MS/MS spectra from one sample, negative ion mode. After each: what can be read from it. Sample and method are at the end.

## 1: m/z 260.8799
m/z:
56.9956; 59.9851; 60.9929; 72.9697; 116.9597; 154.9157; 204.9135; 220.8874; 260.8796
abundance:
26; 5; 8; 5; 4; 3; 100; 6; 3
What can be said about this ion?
Reads as inorganic or metal-containing ion. Estimated probability 0.80. It comes off at 16.7 min. CE 40.

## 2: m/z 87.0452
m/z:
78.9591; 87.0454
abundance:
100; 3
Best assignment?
Ion formula probably C4H7O2-. Much of the strong signal is not assigned to this ion. The spectrum may be mixed. It comes off at 16.7 min. CE 40.

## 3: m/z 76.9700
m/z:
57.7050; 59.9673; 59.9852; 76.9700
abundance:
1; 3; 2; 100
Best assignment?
Reads as inorganic or metal-containing ion. A better scan would help confirm this. Estimated probability 0.78. It comes off at 16.7 min. CE 40.

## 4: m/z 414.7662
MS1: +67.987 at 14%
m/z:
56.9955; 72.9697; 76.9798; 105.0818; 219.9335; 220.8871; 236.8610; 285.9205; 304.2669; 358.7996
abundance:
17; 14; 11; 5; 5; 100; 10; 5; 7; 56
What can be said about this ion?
Reads as inorganic or metal-containing ion. Estimated probability 0.80. It comes off at 16.7 min. CE 40.

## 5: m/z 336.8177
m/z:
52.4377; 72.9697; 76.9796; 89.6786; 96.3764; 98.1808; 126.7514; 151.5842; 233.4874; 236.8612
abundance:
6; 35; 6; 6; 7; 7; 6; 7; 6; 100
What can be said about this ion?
Reads as inorganic or metal-containing ion. A better scan would help confirm this. Estimated probability 0.78. It comes off at 16.7 min. CE 40.

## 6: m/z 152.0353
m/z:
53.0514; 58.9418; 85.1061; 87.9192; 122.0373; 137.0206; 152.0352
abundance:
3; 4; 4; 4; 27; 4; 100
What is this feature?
C7H6NO3-; most likely C7H7NO3 as [M-H]-. No structure assigned. It comes off at 16.7 min. CE 40.

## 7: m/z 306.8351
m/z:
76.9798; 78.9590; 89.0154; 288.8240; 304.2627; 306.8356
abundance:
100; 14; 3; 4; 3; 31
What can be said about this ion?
Reads as inorganic or metal-containing ion. Estimated probability 0.80. It comes off at 16.7 min. CE 40.

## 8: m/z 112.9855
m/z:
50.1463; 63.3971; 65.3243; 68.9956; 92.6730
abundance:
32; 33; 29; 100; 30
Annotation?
The ion is C2F3O2-. A better scan would help confirm this. Much of the strong signal is not assigned to this ion. It comes off at 16.7 min. CE 40.

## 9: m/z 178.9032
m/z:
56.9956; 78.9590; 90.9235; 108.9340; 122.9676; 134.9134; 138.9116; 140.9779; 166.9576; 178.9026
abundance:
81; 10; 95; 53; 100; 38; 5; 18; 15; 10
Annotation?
Reads as inorganic or metal-containing ion. Estimated probability 0.80. The spectrum may be mixed. It comes off at 16.7 min. CE 40.

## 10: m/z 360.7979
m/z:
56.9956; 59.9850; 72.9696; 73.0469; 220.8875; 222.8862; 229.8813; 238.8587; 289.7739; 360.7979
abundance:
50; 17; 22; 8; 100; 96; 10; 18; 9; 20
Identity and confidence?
Reads as inorganic or metal-containing ion. Estimated probability 0.80. It comes off at 16.7 min. CE 40.

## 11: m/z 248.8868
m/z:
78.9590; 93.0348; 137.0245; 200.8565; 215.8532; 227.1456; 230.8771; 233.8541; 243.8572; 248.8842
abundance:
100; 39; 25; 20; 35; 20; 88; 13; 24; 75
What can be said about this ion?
Reads as inorganic or metal-containing ion. Estimated probability 0.80. It comes off at 16.7 min. CE 40.

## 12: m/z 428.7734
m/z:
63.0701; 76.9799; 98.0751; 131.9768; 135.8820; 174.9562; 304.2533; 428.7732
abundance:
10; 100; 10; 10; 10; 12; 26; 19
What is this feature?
Reads as inorganic or metal-containing ion. Estimated probability 0.65. It comes off at 16.7 min. CE 40.

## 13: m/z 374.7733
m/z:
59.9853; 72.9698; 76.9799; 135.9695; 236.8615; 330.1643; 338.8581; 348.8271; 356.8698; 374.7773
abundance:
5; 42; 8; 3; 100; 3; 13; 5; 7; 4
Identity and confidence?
Reads as inorganic or metal-containing ion. Estimated probability 0.80. It comes off at 16.7 min. CE 40.

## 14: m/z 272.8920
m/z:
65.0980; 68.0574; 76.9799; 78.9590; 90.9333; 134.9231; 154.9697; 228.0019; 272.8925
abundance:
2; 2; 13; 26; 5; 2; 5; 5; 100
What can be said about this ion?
Reads as inorganic or metal-containing ion. Estimated probability 0.65. It comes off at 16.7 min. CE 40.

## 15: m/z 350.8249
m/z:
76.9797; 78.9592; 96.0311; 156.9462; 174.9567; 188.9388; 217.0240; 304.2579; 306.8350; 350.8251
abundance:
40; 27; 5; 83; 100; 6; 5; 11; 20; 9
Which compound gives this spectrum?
Reads as inorganic or metal-containing ion. Estimated probability 0.80. The spectrum may be mixed. It comes off at 16.7 min. CE 40.

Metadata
Mass spectrometer: Thermo Q Exactive HF-X Orbitrap
Study design: Mice were infected intraperitoneally with Escherichia coli and serum was collected 48 hours later to study changes in microbial metabolites. Infected mice are compared with uninfected controls by non-targeted metabolomics.
Preparation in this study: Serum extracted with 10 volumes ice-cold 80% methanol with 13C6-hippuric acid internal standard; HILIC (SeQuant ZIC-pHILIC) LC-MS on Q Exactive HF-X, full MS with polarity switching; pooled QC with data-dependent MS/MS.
Sample metadata: method: negative ion data-dependent MS/MS; run type: pooled QC; material: Blood (serum); chromatography: HILIC; SeQuant ZIC- pHILIC (150 x 2.1mm,5um)
Study: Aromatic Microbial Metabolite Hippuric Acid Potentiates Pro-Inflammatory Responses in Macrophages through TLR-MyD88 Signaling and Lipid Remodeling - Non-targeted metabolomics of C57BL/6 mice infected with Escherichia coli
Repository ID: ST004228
